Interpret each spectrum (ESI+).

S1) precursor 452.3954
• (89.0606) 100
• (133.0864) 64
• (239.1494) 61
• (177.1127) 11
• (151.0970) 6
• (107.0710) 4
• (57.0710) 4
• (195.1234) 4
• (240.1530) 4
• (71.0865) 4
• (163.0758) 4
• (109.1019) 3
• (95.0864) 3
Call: Likely CCCCCCCCCCCCCCOCCOCCOCCOCCOCCO or a close isomer (C24H50O6, [M+NH4]+). Class: Organooxygen compounds. tR 12.7 min.
Chance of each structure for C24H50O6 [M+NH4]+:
CCCCCCCCCCCCCCOCCOCCOCCOCCOCCO (0.74)
something else (0.26)
Assigned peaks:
239.1494 C10H23O6+
151.0970 C6H15O4+
107.0710 C4H11O3+

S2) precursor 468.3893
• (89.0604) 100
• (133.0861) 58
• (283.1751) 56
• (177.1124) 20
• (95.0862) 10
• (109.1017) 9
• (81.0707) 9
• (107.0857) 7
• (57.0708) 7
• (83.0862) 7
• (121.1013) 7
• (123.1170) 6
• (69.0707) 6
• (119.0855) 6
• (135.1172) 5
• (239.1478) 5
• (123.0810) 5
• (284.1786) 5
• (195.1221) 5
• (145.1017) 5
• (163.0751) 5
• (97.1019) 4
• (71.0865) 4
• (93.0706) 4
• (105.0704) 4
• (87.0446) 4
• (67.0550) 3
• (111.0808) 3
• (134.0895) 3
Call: C24H54NO7+; most likely C24H50O7 as [M+NH4]+. No structure assigned. Class: Organooxygen compounds. tR 12.7 min.
Chance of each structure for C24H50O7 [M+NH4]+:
Hexaethylene glycol monododecyl ether, CCCCCCCCCCCCOCCOCCOCCOCCOCCOCCO (0.38)
CCCCCCCCCCC(C)OCCOCCOCCOCCOCCOCCO (in silico) (0.05)
something else (0.57)
Assigned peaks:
135.1172 C10H15+
123.1170 C9H15+
119.0855 C9H11+
109.1017 C8H13+
107.0857 C8H11+
97.1019 C7H13+
95.0862 C7H11+
93.0706 C7H9+
83.0862 C6H11+
81.0707 C6H9+
71.0865 C5H11+
69.0707 C5H9+
57.0708 C4H9+

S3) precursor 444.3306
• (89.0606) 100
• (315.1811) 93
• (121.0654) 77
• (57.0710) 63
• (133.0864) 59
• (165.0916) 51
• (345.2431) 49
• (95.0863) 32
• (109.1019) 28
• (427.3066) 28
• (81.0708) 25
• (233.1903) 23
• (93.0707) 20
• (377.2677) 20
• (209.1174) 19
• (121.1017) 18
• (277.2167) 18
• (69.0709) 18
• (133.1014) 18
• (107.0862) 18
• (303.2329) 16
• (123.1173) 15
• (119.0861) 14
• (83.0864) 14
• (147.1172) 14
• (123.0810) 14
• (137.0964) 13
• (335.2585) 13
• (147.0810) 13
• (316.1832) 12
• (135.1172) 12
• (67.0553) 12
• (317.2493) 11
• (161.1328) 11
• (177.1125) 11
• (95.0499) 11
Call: Tentatively CC(C)(C)CC(C)(C)c1ccc(OCCOCCOCCOCCOCCO)cc1 or a related isomer (C24H42O6, [M+NH4]+). tR 12.7 min.
Chance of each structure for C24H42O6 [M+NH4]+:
CC(C)(C)CC(C)(C)c1ccc(OCCOCCOCCOCCOCCO)cc1 (0.40)
something else (0.60)
Assigned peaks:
427.3066 C24H43O6+
345.2431 C22H33O3+
335.2585 C21H35O3+
317.2493 C21H33O2+
315.1811 C16H27O6+
233.1903 C16H25O+
209.1174 C12H17O3+
165.0916 C10H13O2+
161.1328 C12H17+
147.1172 C11H15+
147.0810 C10H11O+
137.0964 C9H13O+
135.1172 C10H15+
123.1173 C9H15+
121.0654 C8H9O+
119.0861 C9H11+
109.1019 C8H13+
107.0862 C8H11+
95.0863 C7H11+
95.0499 C6H7O+
93.0707 C7H9+
83.0864 C6H11+
81.0708 C6H9+
69.0709 C5H9+
67.0553 C5H7+
57.0710 C4H9+

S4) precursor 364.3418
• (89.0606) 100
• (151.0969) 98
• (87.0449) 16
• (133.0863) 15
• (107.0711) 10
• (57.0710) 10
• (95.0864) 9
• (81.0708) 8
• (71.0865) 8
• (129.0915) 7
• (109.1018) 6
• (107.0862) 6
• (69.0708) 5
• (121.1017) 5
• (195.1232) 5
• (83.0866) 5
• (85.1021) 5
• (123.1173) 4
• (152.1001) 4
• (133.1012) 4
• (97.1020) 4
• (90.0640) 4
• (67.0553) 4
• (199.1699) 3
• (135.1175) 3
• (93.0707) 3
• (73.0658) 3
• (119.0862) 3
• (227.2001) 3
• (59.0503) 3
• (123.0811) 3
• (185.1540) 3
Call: C20H46NO4+; most likely C20H42O4 as [M+NH4]+. No structure assigned. tR 12.7 min.
Chance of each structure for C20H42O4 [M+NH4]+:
2-[2-(2-tetradecoxyethoxy)ethoxy]ethanol, CCCCCCCCCCCCCCOCCOCCOCCO (0.44)
2-[2-(2-tetradecan-2-yloxyethoxy)ethoxy]ethanol, CCCCCCCCCCCCC(C)OCCOCCOCCO (0.06)
something else (0.50)
Assigned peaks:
151.0969 C6H15O4+
129.0915 C7H13O2+
123.1173 C9H15+
109.1018 C8H13+
107.0862 C8H11+
107.0711 C4H11O3+
95.0864 C7H11+
87.0449 C4H7O2+
85.1021 C6H13+
83.0866 C6H11+
81.0708 C6H9+
71.0865 C5H11+
69.0708 C5H9+
57.0710 C4H9+

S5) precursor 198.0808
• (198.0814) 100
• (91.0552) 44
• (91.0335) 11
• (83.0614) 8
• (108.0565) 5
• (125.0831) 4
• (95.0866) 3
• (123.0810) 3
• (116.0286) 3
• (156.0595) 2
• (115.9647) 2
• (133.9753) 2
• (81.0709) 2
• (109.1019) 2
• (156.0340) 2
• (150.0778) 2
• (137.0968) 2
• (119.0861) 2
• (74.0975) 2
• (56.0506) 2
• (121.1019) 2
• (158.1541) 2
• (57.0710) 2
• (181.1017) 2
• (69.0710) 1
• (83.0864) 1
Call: C7H12N5S+; most likely C7H11N5S as [M+H]+. No structure assigned. Class: Triazines. tR 12.7 min.
Chance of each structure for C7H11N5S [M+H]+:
2-N-cyclopropyl-6-methylsulfanyl-1,3,5-triazine-2,4-diamine, CSc1nc(N)nc(NC2CC2)n1 (0.10)
6-methylsulfanyl-2-N-prop-2-enyl-1,3,5-triazine-2,4-diamine, C=CCNc1nc(N)nc(SC)n1 (0.10)
something else (0.80)
Assigned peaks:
198.0814 C7H12N5S+ precursor
156.0595 C6H10N3S+
125.0831 C5H9N4+
116.0286 C3H6N3S+
108.0565 C5H6N3+
91.0335 C2H7N2S+
83.0614 C4H7N2+

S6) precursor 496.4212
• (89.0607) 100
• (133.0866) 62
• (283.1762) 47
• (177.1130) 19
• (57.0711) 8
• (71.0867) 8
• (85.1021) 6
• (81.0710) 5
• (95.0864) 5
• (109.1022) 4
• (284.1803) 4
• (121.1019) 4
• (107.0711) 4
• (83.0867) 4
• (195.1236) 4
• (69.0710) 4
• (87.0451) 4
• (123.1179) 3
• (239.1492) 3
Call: Tentative composition C26H58NO7+. tR 12.7 min.
Chance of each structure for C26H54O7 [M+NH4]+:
3,6,9,12,15,18-Hexaoxadotriacontan-1-ol, CCCCCCCCCCCCCCOCCOCCOCCOCCOCCOCCO (0.41)
something else (0.59)
Assigned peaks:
283.1762 C12H27O7+
109.1022 C8H13+
107.0711 C4H11O3+
95.0864 C7H11+
85.1021 C6H13+
81.0710 C6H9+
71.0867 C5H11+
57.0711 C4H9+

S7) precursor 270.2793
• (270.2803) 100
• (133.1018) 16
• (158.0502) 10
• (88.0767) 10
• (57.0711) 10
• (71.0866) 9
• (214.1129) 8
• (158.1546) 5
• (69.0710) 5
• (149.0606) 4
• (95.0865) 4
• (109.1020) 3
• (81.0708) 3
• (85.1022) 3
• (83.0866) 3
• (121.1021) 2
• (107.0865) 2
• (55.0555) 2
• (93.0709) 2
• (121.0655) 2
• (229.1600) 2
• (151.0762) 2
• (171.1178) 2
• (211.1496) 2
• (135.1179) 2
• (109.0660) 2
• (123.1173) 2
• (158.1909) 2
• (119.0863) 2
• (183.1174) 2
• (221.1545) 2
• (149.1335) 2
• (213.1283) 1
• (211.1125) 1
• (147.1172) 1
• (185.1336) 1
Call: The ion is C17H36NO+. A better scan would help confirm this. tR 12.8 min.
Assigned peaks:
270.2803 C17H36NO+ precursor
158.1909 C10H24N+
158.1546 C9H20NO+
135.1179 C10H15+
123.1173 C9H15+
109.1020 C8H13+
107.0865 C8H11+
95.0865 C7H11+
93.0709 C7H9+
88.0767 C4H10NO+
85.1022 C6H13+
83.0866 C6H11+
81.0708 C6H9+
71.0866 C5H11+
69.0710 C5H9+
57.0711 C4H9+
55.0555 C4H7+

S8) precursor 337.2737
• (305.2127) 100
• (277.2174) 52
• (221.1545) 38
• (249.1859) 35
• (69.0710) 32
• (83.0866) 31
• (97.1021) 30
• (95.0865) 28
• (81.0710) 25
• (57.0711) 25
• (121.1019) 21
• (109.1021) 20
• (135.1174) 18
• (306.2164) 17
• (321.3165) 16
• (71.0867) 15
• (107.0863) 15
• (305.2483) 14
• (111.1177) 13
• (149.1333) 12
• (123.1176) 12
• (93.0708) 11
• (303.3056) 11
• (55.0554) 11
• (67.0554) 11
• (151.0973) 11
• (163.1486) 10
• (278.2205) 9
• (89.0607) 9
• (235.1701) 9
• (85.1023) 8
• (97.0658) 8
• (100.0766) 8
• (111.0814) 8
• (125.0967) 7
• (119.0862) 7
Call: The ion is C21H37O3+. This ion alone may not settle the call. tR 12.8 min.
Assigned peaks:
305.2483 C20H33O2+
277.2174 C18H29O2+
249.1859 C16H25O2+
235.1701 C15H23O2+
221.1545 C14H21O2+
163.1486 C12H19+
149.1333 C11H17+
135.1174 C10H15+
125.0967 C8H13O+
123.1176 C9H15+
119.0862 C9H11+
111.1177 C8H15+
111.0814 C7H11O+
109.1021 C8H13+
107.0863 C8H11+
97.1021 C7H13+
97.0658 C6H9O+
95.0865 C7H11+
93.0708 C7H9+
85.1023 C6H13+
83.0866 C6H11+
81.0710 C6H9+
71.0867 C5H11+
69.0710 C5H9+
67.0554 C5H7+
57.0711 C4H9+
55.0554 C4H7+

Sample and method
Listed for the study as a whole: Synechococcus, environmental samples
Acquired on: Q Exactive
Sample metadata: method: Pos mode, MS2; material: marine DOM
Dataset: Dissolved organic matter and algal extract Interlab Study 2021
